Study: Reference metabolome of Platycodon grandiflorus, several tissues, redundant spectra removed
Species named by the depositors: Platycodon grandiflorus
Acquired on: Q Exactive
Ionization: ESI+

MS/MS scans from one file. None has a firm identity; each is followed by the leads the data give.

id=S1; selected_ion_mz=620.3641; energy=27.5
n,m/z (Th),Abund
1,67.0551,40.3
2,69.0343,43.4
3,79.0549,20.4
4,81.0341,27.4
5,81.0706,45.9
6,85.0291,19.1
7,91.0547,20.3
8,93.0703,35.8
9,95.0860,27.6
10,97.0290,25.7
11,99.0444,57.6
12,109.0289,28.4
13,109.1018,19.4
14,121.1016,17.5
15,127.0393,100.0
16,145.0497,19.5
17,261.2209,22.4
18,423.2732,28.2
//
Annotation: [M+NH4]+ of C30H50O12; a weak lead is CCC=CCC=CCC=CCCCCCCCC(=O)OCC1OC(CO)(OC2OC(CO)C(O)C(O)C2O)C(O)C1O or something close to it. Confidence 0.51.
Fragment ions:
  145.0497: C6H9O4+
  127.0393: C6H7O3+
  121.1016: C9H13+
  109.1018: C8H13+
  109.0289: C6H5O2+
  99.0444: C5H7O2+
  97.0290: C5H5O2+
  95.0860: C7H11+
  93.0703: C7H9+
  91.0547: C7H7+
  85.0291: C4H5O2+
  81.0706: C6H9+
  81.0341: C5H5O+
  79.0549: C6H7+
  69.0343: C4H5O+
  67.0551: C5H7+
Chance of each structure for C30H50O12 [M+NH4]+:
  CCC=CCC=CCC=CCCCCCCCC(=O)OCC1OC(CO)(OC2OC(CO)C(O)C(O)C2O)C(O)C1O, p=7%
  CCC=CCC=CCC=CCCCCCCCC(=O)OCC1OC(OC2(CO)OC(CO)C(O)C2O)C(O)C(O)C1O, p=7%
  CCC=CCC=CCC=CCCCCCCCC(=O)OCC1(OC2OC(CO)C(O)C(O)C2O)OC(CO)C(O)C1O, p=7%
  none of these, p=79%

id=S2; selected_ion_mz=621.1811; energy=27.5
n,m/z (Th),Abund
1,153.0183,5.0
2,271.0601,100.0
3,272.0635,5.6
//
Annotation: Tentative composition C29H33O15+. Likely class: Flavonoids. Confidence 0.88.
Fragment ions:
  271.0601: C15H11O5+
  153.0183: C7H5O4+
Chance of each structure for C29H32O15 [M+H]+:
  Camellianin A, CC(=O)OCC1OC(Oc2cc(O)cc3oc(-c4ccc(O)cc4)cc(=O)c23)C(O)C(O)C1OC1OC(C)C(O)C(O)C1O, p=17%
  CC(=O)OCC1OC(Oc2cc(O)c3c(=O)cc(-c4ccc(O)cc4)oc3c2)C(OC2OC(C)C(O)C(O)C2O)C(O)C1O (in silico), p=7%
  CC(=O)OC1C(O)C(C)OC(OCC2OC(Oc3cc(O)c4c(=O)cc(-c5ccc(O)cc5)oc4c3)C(O)C(O)C2O)C1O, p=6%
  CC(=O)OCC1OC(Oc2cc(O)cc3oc(-c4ccc(O)cc4)cc(=O)c23)C(OC2OC(C)C(O)C(O)C2O)C(O)C1O, p=3%
  none of these, p=67%

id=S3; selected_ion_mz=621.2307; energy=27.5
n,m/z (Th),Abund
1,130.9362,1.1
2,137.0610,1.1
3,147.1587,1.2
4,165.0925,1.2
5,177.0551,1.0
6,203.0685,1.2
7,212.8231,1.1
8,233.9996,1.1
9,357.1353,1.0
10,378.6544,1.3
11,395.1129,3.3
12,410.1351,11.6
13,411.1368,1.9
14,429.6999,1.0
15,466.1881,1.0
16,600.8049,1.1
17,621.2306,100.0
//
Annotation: Tentative composition C32H38NaO11+. Confidence 0.87.
Fragment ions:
  621.2306: C32H38NaO11+ precursor
  410.1351: C21H23NaO7+•
  395.1129: C22H19O7+
  357.1353: C20H21O6+
  203.0685: C10H12NaO3+
  177.0551: C10H9O3+
  137.0610: C8H9O2+
Chance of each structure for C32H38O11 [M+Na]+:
  COc1cc(C(OC)C(CO)Oc2c(OC)cc(C3OCC4C(c5ccc(O)c(OC)c5)OCC34)cc2OC)ccc1O, p=16%
  none of these, p=84%

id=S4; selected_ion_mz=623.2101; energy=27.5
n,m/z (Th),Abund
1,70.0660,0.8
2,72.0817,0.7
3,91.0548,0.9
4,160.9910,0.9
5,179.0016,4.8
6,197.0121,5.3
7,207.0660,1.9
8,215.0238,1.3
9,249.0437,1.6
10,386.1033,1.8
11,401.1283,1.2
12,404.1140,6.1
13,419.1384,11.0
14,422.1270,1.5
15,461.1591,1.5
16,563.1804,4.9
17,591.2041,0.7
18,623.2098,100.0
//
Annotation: Precursor loses C6H10O5 to 461.1591. Fragments with one fitting formula: 91.0548 C7H7+.

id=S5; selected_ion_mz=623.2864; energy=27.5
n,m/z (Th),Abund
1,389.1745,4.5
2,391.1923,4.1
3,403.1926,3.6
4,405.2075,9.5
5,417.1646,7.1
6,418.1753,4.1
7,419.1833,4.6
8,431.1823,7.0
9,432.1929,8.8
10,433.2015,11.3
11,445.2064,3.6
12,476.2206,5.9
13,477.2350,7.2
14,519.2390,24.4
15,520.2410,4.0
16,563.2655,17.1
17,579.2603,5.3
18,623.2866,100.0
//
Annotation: Tentative composition C36H39N4O6+. Confidence 0.51.
Fragment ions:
  623.2866: C36H39N4O6+ precursor
  579.2603: C34H35N4O5+ loss of C2H4O
  563.2655: C34H35N4O4+ loss of C2H4O2
  519.2390: C32H31N4O3+ loss of C4H8O3
  477.2350: C35H29N2+ loss of CH10N2O6
  433.2015: C27H29O5+ loss of C9H10N4O
  432.1929: C25H26N3O4+ loss of C11H13NO2
  417.1646: C33H21+

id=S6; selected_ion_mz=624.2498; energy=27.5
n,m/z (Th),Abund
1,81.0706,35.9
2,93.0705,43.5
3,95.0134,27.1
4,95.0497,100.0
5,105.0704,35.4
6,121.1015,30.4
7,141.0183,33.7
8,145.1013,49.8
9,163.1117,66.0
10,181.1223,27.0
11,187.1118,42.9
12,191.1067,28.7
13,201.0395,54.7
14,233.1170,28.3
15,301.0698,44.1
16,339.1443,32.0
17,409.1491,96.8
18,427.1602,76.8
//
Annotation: Tentative composition C26H42NO16+. Confidence 0.83.
Fragment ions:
  427.1602: C20H27O10+ loss of C6H15NO6
  339.1443: C17H23O7+
  233.1170: C14H17O3+
  201.0395: C8H9O6+
  191.1067: C12H15O2+
  187.1118: C13H15O+
  181.1223: C11H17O2+
  163.1117: C11H15O+
  145.1013: C11H13+
  141.0183: C6H5O4+
  121.1015: C9H13+
  105.0704: C8H9+
  95.0497: C6H7O+
  95.0134: C5H3O2+
  93.0705: C7H9+
  81.0706: C6H9+

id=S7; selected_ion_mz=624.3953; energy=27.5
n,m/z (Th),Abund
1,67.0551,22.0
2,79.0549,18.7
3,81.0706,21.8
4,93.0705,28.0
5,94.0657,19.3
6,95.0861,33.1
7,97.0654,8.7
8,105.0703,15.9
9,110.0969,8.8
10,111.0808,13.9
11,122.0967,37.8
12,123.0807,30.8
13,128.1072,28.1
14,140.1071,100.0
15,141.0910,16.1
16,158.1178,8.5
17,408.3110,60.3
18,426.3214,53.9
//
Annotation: Tentative composition C30H58NO12+. Confidence 0.78.
Fragment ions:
  426.3214: C24H44NO5+ loss of C6H14O7
  158.1178: C8H16NO2+
  141.0910: C8H13O2+
  140.1071: C8H14NO+
  128.1072: C7H14NO+
  123.0807: C8H11O+
  122.0967: C8H12N+
  111.0808: C7H11O+
  110.0969: C7H12N+
  105.0703: C8H9+
  97.0654: C6H9O+
  95.0861: C7H11+
  94.0657: C6H8N+
  93.0705: C7H9+
  81.0706: C6H9+
  79.0549: C6H7+
  67.0551: C5H7+

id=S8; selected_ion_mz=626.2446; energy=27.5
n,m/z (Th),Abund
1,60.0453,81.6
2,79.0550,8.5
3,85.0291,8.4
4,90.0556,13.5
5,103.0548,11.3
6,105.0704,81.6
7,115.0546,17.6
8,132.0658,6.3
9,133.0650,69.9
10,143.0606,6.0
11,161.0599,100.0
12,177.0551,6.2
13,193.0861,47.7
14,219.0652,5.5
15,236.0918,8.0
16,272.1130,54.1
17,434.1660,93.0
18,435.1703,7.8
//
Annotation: Tentative composition C29H40NO14+. Confidence 0.83.
Fragment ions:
  434.1660: C18H28NO11+ loss of C11H12O3
  272.1130: C12H18NO6+
  236.0918: C12H14NO4+
  219.0652: C12H11O4+
  193.0861: C11H13O3+
  177.0551: C10H9O3+
  161.0599: C10H9O2+
  133.0650: C9H9O+
  115.0546: C9H7+
  105.0704: C8H9+
  103.0548: C8H7+
  85.0291: C4H5O2+
  79.0550: C6H7+

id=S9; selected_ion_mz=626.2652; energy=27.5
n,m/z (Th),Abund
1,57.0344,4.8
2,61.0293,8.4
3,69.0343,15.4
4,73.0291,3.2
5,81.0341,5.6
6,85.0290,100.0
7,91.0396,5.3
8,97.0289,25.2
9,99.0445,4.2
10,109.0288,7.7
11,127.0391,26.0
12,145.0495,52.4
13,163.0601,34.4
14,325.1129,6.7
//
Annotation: [M+NH4]+ of C26H40O16; a weak lead is OCC1OC(OCC2OC(OCCc3ccccc3)C(OC3OC(CO)C(O)C(O)C3O)C(O)C2O)C(O)C(O)C1O or something close to it. Confidence 0.52.
Fragment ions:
  325.1129: C12H21O10+
  163.0601: C6H11O5+
  145.0495: C6H9O4+
  127.0391: C6H7O3+
  109.0288: C6H5O2+
  99.0445: C5H7O2+
  97.0289: C5H5O2+
  91.0396: C3H7O3+
  85.0290: C4H5O2+
  81.0341: C5H5O+
  69.0343: C4H5O+
  61.0293: C2H5O2+
  57.0344: C3H5O+
Chance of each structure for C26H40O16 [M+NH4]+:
  OCC1OC(OCC2OC(OCCc3ccccc3)C(OC3OC(CO)C(O)C(O)C3O)C(O)C2O)C(O)C(O)C1O, p=12%
  none of these, p=88%

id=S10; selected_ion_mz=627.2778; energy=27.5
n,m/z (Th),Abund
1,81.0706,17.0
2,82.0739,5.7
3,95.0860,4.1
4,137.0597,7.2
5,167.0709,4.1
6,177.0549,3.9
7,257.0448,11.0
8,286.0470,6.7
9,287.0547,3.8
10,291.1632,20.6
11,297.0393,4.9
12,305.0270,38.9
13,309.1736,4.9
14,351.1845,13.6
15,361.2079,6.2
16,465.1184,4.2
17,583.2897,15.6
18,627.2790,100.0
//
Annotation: Tentative composition C32H44NaO11+. Confidence 0.83.
Fragment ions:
  627.2790: C32H44NaO11+ precursor
  583.2897: C31H44NaO9+ loss of CO2
  305.0270: C12H10NaO8+
  297.0393: C16H9O6+
  286.0470: C15H10O6+•
  257.0448: C14H9O5+
  177.0549: C10H9O3+
  167.0709: C9H11O3+
  137.0597: C8H9O2+
  95.0860: C7H11+
  81.0706: C6H9+

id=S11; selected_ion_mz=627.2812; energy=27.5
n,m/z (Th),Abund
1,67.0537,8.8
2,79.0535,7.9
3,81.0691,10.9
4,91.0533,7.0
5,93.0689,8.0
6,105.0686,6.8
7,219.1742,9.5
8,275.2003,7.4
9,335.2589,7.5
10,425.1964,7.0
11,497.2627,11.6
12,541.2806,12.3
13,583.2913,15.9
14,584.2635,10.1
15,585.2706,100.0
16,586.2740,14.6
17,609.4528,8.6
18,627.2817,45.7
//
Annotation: Precursor loses C2H2O to 585.2706, CO2 to 583.2913, C3H2O3 to 541.2806. Tentative formulas, best first: C34H43O11+ (score 0.28, explains 52%).

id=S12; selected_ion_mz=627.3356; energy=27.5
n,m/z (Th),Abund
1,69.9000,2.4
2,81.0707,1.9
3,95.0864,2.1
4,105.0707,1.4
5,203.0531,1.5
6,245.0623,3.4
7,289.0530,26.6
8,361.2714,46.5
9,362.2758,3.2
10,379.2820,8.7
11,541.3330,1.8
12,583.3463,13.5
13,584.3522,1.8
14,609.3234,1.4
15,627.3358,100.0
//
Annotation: Ion C30H52NaO12+, likely [M+Na]+ of C30H52O12; structure open. Confidence 0.89.
Fragment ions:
  627.3358: C30H52NaO12+ precursor
  583.3463: C29H52NaO10+ loss of CO2
  379.2820: C21H40NaO4+
  361.2714: C21H38NaO3+
  289.0530: C9H14NaO9+
  95.0864: C7H11+
  81.0707: C6H9+

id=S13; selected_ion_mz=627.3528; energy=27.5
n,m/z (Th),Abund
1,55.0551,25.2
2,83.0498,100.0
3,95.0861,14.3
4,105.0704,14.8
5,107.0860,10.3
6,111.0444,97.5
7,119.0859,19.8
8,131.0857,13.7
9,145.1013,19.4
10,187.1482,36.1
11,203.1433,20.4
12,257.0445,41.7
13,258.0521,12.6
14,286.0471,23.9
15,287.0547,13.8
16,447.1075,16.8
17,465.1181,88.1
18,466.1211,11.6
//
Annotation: Tentative composition C36H51O9+. Confidence 0.74.
Fragment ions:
  287.0547: C15H11O6+
  286.0471: C15H10O6+•
  258.0521: C14H10O5+•
  257.0445: C14H9O5+
  203.1433: C14H19O+
  187.1482: C14H19+
  145.1013: C11H13+
  131.0857: C10H11+
  119.0859: C9H11+
  111.0444: C6H7O2+
  107.0860: C8H11+
  105.0704: C8H9+
  95.0861: C7H11+
  83.0498: C5H7O+
  55.0551: C4H7+

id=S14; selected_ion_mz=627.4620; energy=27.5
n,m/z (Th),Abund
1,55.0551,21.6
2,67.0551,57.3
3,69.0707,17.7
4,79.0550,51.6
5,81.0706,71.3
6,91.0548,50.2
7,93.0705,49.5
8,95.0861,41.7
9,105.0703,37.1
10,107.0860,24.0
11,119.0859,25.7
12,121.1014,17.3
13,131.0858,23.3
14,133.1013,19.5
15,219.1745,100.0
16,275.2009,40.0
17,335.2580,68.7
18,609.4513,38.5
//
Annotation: Tentative composition C39H63O6+.
Fragment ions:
  609.4513: C39H61O5+ loss of H2O
  335.2580: C21H35O3+
  275.2009: C18H27O2+
  219.1745: C15H23O+
  133.1013: C10H13+
  131.0858: C10H11+
  121.1014: C9H13+
  119.0859: C9H11+
  107.0860: C8H11+
  105.0703: C8H9+
  95.0861: C7H11+
  93.0705: C7H9+
  91.0548: C7H7+
  81.0706: C6H9+
  79.0550: C6H7+
  69.0707: C5H9+
  67.0551: C5H7+
  55.0551: C4H7+

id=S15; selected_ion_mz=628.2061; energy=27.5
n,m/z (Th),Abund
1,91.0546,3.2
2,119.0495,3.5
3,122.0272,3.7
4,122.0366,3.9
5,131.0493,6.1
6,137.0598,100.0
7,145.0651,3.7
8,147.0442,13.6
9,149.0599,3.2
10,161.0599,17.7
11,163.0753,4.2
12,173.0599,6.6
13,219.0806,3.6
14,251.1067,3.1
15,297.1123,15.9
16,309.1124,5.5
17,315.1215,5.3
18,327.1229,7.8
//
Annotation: Tentative composition C28H38NO13S+. Confidence 0.57.
Fragment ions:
  327.1229: C19H19O5+
  315.1215: C22H19S+
  309.1124: C19H17O4+
  297.1123: C18H17O4+
  173.0599: C11H9O2+
  163.0753: C10H11O2+
  161.0599: C10H9O2+
  147.0442: C9H7O2+
  137.0598: C8H9O2+
  131.0493: C9H7O+

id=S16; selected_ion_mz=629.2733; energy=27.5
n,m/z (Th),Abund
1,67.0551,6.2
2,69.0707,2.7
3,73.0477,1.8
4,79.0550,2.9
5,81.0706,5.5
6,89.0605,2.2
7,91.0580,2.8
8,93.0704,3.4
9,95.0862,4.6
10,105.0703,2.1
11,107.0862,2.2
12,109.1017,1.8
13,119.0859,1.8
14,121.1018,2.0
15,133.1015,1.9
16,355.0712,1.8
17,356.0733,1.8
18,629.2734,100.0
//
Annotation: Fragments with one fitting formula: 133.1015 C10H13+, 121.1018 C9H13+, 119.0859 C9H11+, 109.1017 C8H13+, 107.0862 C8H11+, 105.0703 C8H9+, 95.0862 C7H11+, 93.0704 C7H9+.

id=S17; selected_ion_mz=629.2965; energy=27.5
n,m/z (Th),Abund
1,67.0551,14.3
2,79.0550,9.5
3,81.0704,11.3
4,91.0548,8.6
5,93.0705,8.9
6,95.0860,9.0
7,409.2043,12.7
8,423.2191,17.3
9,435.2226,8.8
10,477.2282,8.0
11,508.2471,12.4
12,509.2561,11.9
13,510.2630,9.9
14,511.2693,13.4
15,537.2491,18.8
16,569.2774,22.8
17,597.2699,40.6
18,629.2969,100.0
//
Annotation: Precursor loses C2H4O2 to 569.2774. Tentative formulas, best first: C34H45O11+ (score 0.64, explains 81%). If right, neutral C34H44O11, [M+H]+. Assuming C34H45O11+: peaks explained: 597.2699 C33H41O10+, 569.2774 C32H41O9+, 537.2491 C31H37O8+, 511.2693 C30H39O7+, 509.2561 C30H37O7+, 477.2282 C29H33O6+, 435.2226 C20H35O10+, 423.2191 C26H31O5+, 95.0860 C7H11+, 93.0705 C7H9+, 91.0548 C7H7+, 81.0704 C6H9+, 79.0550 C6H7+, 67.0551 C5H7+.

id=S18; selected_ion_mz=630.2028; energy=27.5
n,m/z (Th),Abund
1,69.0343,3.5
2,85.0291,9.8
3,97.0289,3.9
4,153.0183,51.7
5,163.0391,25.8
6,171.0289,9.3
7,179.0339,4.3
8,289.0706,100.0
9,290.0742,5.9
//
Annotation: [M+NH4]+ of C27H32O16; a weak lead is O=C1CC(c2ccc(OC3OC(CO)C(O)C(O)C3O)c(O)c2)Oc2cc(OC3OC(CO)C(O)C(O)C3O)cc(O)c21 or something close to it. Likely class: Flavonoids. Confidence 0.52.
Fragment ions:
  289.0706: C15H13O6+
  179.0339: C9H7O4+
  171.0289: C7H7O5+
  163.0391: C9H7O3+
  153.0183: C7H5O4+
  85.0291: C4H5O2+

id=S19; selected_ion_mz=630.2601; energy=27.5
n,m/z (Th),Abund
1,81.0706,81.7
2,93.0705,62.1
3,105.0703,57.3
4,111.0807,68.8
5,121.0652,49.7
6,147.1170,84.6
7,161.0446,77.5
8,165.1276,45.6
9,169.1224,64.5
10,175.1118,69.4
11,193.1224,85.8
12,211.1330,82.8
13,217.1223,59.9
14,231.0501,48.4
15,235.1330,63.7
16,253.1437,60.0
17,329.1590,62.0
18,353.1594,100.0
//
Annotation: Fragments with one fitting formula: 169.1224 C10H17O2+, 165.1276 C11H17O+, 147.1170 C11H15+, 121.0652 C8H9O+, 111.0807 C7H11O+, 105.0703 C8H9+, 93.0705 C7H9+, 81.0706 C6H9+.

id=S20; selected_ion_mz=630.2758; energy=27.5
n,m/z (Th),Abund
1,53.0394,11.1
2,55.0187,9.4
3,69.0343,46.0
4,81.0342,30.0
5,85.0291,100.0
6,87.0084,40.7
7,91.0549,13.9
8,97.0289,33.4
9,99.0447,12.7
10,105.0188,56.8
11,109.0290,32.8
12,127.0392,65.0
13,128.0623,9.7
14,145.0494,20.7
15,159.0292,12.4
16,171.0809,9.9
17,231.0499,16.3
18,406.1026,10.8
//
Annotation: Tentative composition C29H44NO14+. Confidence 0.88.
Fragment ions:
  231.0499: C9H11O7+
  171.0809: C12H11O+
  159.0292: C6H7O5+
  145.0494: C6H9O4+
  127.0392: C6H7O3+
  109.0290: C6H5O2+
  105.0188: C3H5O4+
  99.0447: C5H7O2+
  97.0289: C5H5O2+
  91.0549: C7H7+
  87.0084: C3H3O3+
  85.0291: C4H5O2+
  81.0342: C5H5O+
  69.0343: C4H5O+
  55.0187: C3H3O+
  53.0394: C4H5+

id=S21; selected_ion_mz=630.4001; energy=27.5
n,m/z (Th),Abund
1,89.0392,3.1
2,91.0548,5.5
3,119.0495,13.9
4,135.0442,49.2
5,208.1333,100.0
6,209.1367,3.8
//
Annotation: Tentative formulas, best first: C36H56NO8+ (score 0.83, explains 87%). If right, neutral C36H55NO8, [M+H]+. Assuming C36H56NO8+: main product ions: 208.1333 C12H18NO2+, 135.0442 C8H7O2+, 119.0495 C8H7O+, 91.0548 C7H7+.

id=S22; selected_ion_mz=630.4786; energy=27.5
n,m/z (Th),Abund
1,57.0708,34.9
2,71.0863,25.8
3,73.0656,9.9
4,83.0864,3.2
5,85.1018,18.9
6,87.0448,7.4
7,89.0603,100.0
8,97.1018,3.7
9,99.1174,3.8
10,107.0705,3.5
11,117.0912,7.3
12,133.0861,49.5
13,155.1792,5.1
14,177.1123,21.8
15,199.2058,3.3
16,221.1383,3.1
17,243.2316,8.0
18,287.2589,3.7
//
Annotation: [M+NH4]+ of C31H64O11; a weak lead is CCCCCCCCCCCOCCOCCOCCOCCOCCOCCOCCOCCOCCOCCO or something close to it. Likely class: Organooxygen compounds. Confidence 0.60.
Fragment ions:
  243.2316: C15H31O2+
  177.1123: C8H17O4+
  155.1792: C11H23+
  133.0861: C6H13O3+
  117.0912: C6H13O2+
  89.0603: C4H9O2+
  87.0448: C4H7O2+
  85.1018: C6H13+
  73.0656: C4H9O+
  71.0863: C5H11+
  57.0708: C4H9+
Chance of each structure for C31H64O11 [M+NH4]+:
  CCCCCCCCCCCOCCOCCOCCOCCOCCOCCOCCOCCOCCOCCO, p=60%
  none of these, p=40%

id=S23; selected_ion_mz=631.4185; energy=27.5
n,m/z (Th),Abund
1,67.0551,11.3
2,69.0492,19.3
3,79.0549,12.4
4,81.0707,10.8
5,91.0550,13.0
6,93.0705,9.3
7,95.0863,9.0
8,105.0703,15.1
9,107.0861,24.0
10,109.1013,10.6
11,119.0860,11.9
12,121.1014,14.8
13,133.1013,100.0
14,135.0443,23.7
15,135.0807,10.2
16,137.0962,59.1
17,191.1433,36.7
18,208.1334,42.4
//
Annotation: Fragments with one fitting formula: 137.0962 C9H13O+, 135.0807 C9H11O+, 133.1013 C10H13+, 121.1014 C9H13+, 119.0860 C9H11+, 109.1013 C8H13+, 107.0861 C8H11+, 105.0703 C8H9+, 95.0863 C7H11+, 93.0705 C7H9+, 91.0550 C7H7+, 79.0549 C6H7+.

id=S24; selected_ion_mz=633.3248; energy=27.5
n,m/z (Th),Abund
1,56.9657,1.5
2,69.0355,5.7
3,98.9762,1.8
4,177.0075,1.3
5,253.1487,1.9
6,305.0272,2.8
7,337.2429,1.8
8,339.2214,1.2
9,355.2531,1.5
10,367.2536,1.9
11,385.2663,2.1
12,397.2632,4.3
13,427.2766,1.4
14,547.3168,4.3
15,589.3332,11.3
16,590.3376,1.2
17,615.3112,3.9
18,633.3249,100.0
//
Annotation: Unassigned.

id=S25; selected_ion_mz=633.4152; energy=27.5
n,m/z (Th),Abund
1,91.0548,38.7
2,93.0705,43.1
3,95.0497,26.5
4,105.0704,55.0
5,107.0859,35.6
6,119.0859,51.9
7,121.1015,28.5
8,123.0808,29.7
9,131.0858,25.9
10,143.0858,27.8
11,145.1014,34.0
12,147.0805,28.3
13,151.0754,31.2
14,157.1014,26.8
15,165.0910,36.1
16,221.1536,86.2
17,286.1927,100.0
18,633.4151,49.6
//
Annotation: Tentative composition C40H57O6+. Confidence 0.64.
Fragment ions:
  633.4151: C40H57O6+ precursor
  286.1927: C19H26O2+•
  221.1536: C14H21O2+
  165.0910: C10H13O2+
  157.1014: C12H13+
  151.0754: C9H11O2+
  147.0805: C10H11O+
  145.1014: C11H13+
  143.0858: C11H11+
  131.0858: C10H11+
  123.0808: C8H11O+
  121.1015: C9H13+
  119.0859: C9H11+
  107.0859: C8H11+
  105.0704: C8H9+
  95.0497: C6H7O+
  93.0705: C7H9+
  91.0548: C7H7+
